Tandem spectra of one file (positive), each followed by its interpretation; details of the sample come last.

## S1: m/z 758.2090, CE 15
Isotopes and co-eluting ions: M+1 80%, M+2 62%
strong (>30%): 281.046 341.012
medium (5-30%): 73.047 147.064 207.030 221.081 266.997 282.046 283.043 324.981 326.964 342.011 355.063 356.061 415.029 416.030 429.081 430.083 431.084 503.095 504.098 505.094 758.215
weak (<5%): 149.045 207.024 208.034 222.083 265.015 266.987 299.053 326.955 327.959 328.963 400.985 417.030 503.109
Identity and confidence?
Reads as siloxane background ion. Eluted at 17.8 min.

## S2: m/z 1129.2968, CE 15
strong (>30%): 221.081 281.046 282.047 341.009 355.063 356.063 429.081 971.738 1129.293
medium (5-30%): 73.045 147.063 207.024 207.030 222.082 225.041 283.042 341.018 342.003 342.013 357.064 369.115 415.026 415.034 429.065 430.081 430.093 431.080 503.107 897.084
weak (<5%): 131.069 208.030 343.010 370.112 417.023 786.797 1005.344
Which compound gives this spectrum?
Reads as siloxane background ion. Eluted at 17.8 min.

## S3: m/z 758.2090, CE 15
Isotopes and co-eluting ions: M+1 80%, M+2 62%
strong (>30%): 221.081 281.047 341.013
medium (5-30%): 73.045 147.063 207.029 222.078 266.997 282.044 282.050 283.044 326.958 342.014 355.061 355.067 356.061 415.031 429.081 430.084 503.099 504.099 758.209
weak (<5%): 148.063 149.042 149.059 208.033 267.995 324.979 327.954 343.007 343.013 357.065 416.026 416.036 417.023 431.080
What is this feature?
Reads as siloxane background ion. Eluted at 17.8 min.

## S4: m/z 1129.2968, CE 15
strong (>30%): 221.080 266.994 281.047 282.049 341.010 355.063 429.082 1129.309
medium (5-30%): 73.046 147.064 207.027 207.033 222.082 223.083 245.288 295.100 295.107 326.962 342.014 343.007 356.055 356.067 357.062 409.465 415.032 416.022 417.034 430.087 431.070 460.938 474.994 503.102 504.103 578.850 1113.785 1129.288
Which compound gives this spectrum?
Reads as siloxane background ion. Eluted at 17.8 min.

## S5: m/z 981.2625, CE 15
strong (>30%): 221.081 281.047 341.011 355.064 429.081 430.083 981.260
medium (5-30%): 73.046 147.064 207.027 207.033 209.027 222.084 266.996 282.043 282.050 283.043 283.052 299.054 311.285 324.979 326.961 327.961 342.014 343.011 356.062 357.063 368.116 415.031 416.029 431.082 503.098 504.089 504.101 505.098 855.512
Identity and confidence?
Reads as siloxane background ion. A better scan would help confirm this. Eluted at 17.8 min.

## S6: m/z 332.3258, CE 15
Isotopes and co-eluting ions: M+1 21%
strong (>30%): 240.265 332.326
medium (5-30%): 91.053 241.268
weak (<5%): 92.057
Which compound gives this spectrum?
Ranked ion formulas (unconfirmed): C18H42N3O2+, score 0.11. Eluted at 17.9 min.

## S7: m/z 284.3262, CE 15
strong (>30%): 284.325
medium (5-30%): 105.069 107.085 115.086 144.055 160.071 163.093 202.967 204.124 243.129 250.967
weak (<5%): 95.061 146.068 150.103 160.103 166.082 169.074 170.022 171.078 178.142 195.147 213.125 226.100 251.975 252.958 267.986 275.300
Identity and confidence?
Unassigned. Eluted at 17.9 min.

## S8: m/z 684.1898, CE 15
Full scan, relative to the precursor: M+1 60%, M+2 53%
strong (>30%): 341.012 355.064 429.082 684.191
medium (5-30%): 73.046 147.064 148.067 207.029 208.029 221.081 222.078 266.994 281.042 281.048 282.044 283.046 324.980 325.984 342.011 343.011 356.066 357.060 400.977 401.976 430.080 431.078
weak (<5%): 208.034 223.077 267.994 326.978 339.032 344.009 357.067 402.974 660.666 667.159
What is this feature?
Ranked ion formulas (unconfirmed): C33H34NO15+, score 0.21. Eluted at 17.9 min.

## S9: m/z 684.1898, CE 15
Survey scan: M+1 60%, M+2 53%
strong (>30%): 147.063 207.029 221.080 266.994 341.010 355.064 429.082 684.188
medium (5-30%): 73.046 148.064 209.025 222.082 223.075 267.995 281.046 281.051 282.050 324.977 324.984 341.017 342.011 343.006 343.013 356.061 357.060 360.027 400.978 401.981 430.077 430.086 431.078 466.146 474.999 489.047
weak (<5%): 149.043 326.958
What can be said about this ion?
Ranked ion formulas (unconfirmed): C33H34NO15+, score 0.21. Eluted at 17.9 min.

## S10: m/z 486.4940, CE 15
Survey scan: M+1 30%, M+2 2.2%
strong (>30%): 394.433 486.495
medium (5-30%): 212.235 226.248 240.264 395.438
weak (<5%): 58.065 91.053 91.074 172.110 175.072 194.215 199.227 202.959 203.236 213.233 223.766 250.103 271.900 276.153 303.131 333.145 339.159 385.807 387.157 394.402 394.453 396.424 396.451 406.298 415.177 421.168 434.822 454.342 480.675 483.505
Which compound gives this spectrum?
Unassigned. Eluted at 17.9 min.

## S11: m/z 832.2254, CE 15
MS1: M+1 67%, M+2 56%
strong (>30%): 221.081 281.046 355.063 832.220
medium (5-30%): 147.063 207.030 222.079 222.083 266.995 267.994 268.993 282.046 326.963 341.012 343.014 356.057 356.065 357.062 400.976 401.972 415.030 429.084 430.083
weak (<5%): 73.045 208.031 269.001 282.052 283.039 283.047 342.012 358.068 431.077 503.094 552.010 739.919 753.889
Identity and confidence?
Reads as siloxane background ion. Eluted at 18.0 min.

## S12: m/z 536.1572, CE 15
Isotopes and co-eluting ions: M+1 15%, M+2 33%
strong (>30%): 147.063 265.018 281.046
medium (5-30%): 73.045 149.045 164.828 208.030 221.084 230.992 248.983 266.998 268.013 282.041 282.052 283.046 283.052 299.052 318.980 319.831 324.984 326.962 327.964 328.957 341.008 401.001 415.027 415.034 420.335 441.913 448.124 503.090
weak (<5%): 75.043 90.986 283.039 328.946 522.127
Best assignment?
Reads as siloxane background ion. A better scan would help confirm this. Eluted at 18.0 min.

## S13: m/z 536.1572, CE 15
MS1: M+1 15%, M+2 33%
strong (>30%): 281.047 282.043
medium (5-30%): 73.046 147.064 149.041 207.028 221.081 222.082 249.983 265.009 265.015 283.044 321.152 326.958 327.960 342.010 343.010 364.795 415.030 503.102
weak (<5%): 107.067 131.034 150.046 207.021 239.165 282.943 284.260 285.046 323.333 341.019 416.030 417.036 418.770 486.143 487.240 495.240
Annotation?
Reads as siloxane background ion. A better scan would help confirm this. Eluted at 18.0 min.

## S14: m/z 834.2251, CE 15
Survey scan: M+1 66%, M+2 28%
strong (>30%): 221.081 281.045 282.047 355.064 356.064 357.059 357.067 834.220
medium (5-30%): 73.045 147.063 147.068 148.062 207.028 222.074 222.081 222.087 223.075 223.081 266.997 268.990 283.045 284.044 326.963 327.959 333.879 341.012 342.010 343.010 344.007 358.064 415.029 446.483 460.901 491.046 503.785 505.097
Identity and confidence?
Reads as siloxane background ion. Eluted at 18.0 min.

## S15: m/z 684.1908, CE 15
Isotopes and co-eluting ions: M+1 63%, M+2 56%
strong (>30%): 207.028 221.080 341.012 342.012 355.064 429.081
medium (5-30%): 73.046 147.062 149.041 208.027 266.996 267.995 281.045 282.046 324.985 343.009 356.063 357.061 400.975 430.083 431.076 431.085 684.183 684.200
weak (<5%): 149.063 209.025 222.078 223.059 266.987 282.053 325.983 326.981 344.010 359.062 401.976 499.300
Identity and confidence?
Reads as siloxane background ion. A better scan would help confirm this. Eluted at 18.1 min.

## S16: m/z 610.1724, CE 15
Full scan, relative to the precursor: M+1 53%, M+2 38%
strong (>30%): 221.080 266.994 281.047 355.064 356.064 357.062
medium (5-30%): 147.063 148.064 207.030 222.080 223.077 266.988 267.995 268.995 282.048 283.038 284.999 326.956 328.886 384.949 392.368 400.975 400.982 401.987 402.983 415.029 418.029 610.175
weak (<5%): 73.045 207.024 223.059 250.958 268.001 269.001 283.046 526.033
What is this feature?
Reads as siloxane background ion. Eluted at 18.1 min.

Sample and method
Acquired on: Waters SYNAPT G2-S
